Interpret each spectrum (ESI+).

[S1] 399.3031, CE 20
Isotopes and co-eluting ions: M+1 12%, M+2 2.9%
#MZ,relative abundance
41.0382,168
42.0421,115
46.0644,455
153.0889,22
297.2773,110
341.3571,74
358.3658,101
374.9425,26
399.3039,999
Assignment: Small ions: 46.0644 C2H8N+, 41.0382 C3H5+. No confident formula. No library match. Elutes at 19.3 min.

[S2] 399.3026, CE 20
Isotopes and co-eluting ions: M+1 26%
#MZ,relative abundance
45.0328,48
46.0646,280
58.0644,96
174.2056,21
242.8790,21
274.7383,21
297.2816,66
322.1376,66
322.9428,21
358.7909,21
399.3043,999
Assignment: Small ions: 58.0644 C3H8N+, 46.0646 C2H8N+, 45.0328 C2H5O+. No confident formula. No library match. Elutes at 19.3 min.

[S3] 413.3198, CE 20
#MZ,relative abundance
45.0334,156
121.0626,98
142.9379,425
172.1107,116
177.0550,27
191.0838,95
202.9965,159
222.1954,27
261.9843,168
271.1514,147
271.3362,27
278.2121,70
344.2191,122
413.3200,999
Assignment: Small ions: 172.1107 C12H14N+, 45.0334 C2H5O+. No confident formula. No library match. The spectrum may be mixed. Elutes at 19.3 min.

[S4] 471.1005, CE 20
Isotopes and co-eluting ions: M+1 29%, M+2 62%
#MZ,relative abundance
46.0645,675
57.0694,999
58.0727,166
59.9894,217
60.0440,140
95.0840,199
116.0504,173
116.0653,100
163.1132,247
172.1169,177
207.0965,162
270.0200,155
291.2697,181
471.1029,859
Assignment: Small ions: 60.0440 C2H6NO+, 57.0694 C4H9+, 46.0645 C2H8N+. No confident formula. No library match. Elutes at 19.3 min.

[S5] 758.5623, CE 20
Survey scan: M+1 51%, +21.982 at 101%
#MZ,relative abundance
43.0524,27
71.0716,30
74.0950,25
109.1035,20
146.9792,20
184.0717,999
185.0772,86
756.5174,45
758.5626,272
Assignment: C42H81NO8P+; most likely C42H80NO8P as [M+H]+. No structure assigned. Class: Glycerophospholipids. A better scan would help confirm this. Elutes at 19.3 min.
Peak formulas, by exact mass: m/z 758.5626 C42H81NO8P+ (precursor) | m/z 184.0717 C5H15NO4P+

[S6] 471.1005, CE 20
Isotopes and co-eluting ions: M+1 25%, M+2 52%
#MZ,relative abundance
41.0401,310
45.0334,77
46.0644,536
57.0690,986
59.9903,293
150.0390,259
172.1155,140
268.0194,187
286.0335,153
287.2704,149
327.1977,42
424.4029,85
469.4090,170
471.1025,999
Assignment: Small ions: 57.0690 C4H9+, 46.0644 C2H8N+, 45.0334 C2H5O+. No confident formula. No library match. Elutes at 19.3 min.

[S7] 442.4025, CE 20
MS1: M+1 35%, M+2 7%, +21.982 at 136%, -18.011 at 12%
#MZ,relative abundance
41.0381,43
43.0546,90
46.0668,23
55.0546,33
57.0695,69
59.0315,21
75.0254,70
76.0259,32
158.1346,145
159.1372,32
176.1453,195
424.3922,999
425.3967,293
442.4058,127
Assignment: Precursor loses H2O to 424.3922. Small ions: 57.0695 C4H9+. No confident formula. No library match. Elutes at 19.3 min.

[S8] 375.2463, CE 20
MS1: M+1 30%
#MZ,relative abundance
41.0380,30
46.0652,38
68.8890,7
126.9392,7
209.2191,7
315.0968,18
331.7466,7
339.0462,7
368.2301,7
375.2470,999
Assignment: Small ions: 46.0652 C2H8N+, 41.0380 C3H5+. No confident formula. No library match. Elutes at 19.3 min.

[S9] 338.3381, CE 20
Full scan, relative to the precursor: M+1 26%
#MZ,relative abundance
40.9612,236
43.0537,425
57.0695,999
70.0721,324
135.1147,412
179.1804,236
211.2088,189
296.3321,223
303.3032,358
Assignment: Tentative composition C22H44NO+. Elutes at 19.3 min.
Peak formulas, by exact mass: m/z 303.3032 C22H39+ (loss of H2O + NH3) | m/z 57.0695 C4H9+ | m/z 43.0537 C3H7+

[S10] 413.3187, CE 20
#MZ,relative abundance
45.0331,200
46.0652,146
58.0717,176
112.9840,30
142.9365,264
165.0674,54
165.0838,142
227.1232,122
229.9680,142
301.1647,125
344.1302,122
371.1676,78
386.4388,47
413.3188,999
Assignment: Small ions: 46.0652 C2H8N+, 45.0331 C2H5O+. No confident formula. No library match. The spectrum may be mixed. Elutes at 19.3 min.

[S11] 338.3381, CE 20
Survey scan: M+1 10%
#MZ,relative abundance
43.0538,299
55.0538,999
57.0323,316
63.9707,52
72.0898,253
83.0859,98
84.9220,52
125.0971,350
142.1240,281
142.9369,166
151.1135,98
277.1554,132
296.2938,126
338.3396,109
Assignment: Tentative composition C22H44NO+. Elutes at 19.3 min.
Peak formulas, by exact mass: m/z 338.3396 C22H44NO+ (precursor) | m/z 83.0859 C6H11+ | m/z 57.0323 C3H5O+ | m/z 55.0538 C4H7+ | m/z 43.0538 C3H7+

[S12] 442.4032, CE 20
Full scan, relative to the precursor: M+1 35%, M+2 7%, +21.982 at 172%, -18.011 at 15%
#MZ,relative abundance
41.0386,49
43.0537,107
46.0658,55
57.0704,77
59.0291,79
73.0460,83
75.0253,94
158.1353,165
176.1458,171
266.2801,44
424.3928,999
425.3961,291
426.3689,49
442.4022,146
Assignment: Precursor loses H2O to 424.3928. Small ions: 43.0537 C3H7+. Candidate ion formulas, none certain: C27H56NOS+, score 0.47. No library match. Elutes at 19.3 min.

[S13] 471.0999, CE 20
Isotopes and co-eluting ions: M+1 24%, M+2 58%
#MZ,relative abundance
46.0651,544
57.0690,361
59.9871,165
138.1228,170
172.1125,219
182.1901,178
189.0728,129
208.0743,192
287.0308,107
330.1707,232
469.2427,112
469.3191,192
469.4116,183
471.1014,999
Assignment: Small ions: 57.0690 C4H9+, 46.0651 C2H8N+. No confident formula. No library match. Elutes at 19.3 min.

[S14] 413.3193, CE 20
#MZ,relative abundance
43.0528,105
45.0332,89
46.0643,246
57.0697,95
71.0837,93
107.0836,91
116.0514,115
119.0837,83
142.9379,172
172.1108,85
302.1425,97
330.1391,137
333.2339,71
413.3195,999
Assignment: Small ions: 172.1108 C12H14N+, 57.0697 C4H9+, 46.0643 C2H8N+, 45.0332 C2H5O+. No confident formula. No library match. The spectrum may be mixed. Elutes at 19.3 min.

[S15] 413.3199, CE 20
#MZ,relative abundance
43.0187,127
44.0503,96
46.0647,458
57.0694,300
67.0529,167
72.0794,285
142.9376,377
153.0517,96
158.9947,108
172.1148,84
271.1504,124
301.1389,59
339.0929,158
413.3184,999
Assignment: Small ions: 57.0694 C4H9+, 46.0647 C2H8N+. No confident formula. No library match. The spectrum may be mixed. Elutes at 19.4 min.

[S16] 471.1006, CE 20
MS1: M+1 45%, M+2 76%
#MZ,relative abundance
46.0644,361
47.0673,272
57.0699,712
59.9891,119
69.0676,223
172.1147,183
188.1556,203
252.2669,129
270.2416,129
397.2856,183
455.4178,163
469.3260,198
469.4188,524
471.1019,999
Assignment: Small ions: 57.0699 C4H9+, 46.0644 C2H8N+. No confident formula. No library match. Elutes at 19.4 min.

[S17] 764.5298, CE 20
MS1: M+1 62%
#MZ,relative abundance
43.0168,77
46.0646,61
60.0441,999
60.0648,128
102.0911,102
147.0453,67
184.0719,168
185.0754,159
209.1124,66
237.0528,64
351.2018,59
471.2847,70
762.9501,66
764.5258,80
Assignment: Small ions: 60.0441 C2H6NO+, 46.0646 C2H8N+. No confident formula. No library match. Elutes at 19.4 min.

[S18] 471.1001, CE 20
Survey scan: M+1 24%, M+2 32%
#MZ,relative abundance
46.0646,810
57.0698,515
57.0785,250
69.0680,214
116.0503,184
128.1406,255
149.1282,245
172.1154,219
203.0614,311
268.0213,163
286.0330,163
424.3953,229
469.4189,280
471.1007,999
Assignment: Small ions: 57.0698 C4H9+, 46.0646 C2H8N+. No confident formula. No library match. Elutes at 19.4 min.

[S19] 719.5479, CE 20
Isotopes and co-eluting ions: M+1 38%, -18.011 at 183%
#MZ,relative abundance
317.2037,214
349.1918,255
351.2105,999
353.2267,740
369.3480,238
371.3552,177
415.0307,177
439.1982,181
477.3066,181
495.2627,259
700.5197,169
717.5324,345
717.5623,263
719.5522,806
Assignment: Candidate ion formulas, none certain: C40H76N2NaO7+, score 0.14. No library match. Elutes at 19.4 min.

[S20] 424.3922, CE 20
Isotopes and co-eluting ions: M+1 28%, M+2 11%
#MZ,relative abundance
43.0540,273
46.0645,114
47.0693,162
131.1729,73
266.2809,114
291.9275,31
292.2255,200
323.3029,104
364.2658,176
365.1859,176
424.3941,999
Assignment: Small ions: 46.0645 C2H8N+, 43.0540 C3H7+. No confident formula. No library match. Elutes at 19.4 min.

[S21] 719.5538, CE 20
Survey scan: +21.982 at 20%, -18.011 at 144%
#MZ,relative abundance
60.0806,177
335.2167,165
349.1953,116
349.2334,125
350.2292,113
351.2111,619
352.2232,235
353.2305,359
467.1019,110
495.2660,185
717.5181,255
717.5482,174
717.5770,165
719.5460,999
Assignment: Small ions: 60.0806 C3H10N+. No confident formula. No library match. Elutes at 19.4 min.

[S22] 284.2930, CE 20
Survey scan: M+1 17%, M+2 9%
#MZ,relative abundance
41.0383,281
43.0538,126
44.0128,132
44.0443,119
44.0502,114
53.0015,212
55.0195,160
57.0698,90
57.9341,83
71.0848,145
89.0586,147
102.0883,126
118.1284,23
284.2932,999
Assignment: Composition C18H38NO+; not identified further. A better scan would help confirm this. Elutes at 19.4 min.

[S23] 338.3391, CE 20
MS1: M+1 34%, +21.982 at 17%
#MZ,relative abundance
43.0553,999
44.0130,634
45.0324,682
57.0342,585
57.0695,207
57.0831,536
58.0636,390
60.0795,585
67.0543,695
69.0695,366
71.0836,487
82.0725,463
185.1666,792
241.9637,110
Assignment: Small ions: 69.0695 C5H9+, 67.0543 C5H7+, 57.0695 C4H9+. No confident formula. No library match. Elutes at 19.4 min.

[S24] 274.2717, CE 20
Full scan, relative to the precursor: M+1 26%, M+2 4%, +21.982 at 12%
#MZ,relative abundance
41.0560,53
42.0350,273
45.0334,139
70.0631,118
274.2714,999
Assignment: Composition C16H36NO2+; not identified further. A better scan would help confirm this. Elutes at 19.4 min.

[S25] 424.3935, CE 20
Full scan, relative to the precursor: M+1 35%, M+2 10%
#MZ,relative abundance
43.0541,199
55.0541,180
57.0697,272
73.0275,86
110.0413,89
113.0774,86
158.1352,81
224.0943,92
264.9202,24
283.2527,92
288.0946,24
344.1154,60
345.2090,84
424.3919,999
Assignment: Small ions: 73.0275 C3H5O2+, 57.0697 C4H9+, 55.0541 C4H7+, 43.0541 C3H7+. Candidate ion formulas, none certain: C27H54NS+, score 0.10. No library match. Elutes at 19.4 min.

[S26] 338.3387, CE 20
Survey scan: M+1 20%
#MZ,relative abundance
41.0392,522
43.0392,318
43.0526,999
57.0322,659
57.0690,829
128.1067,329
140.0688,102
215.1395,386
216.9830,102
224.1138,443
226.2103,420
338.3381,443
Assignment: Tentative composition C22H44NO+. A better scan would help confirm this. Elutes at 19.4 min.

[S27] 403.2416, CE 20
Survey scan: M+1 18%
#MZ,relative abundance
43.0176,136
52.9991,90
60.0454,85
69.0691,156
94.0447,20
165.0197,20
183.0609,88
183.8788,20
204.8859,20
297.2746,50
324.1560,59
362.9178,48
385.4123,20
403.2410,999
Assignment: Small ions: 69.0691 C5H9+, 43.0176 C2H3O+. No confident formula. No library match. Elutes at 19.4 min.

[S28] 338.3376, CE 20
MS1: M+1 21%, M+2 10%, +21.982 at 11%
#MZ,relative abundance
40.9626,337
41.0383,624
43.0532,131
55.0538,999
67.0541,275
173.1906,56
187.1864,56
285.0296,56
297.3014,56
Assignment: Tentative composition C22H44NO+. A better scan would help confirm this. Elutes at 19.4 min.
Peak formulas, by exact mass: m/z 67.0541 C5H7+ | m/z 55.0538 C4H7+ | m/z 43.0532 C3H7+ | m/z 41.0383 C3H5+

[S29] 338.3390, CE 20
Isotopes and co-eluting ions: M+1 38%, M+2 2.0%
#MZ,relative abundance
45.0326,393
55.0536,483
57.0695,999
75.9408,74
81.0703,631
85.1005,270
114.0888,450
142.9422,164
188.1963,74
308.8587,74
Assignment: Tentative composition C22H44NO+. Elutes at 19.4 min.
Peak formulas, by exact mass: m/z 85.1005 C6H13+ | m/z 57.0695 C4H9+ | m/z 55.0536 C4H7+ | m/z 45.0326 C2H5O+

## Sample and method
Organism: Homo sapiens
Mass spectrometer: Bruker TIMS tof MS
Material: urine
Extract: FASP residue (concentrate)
Run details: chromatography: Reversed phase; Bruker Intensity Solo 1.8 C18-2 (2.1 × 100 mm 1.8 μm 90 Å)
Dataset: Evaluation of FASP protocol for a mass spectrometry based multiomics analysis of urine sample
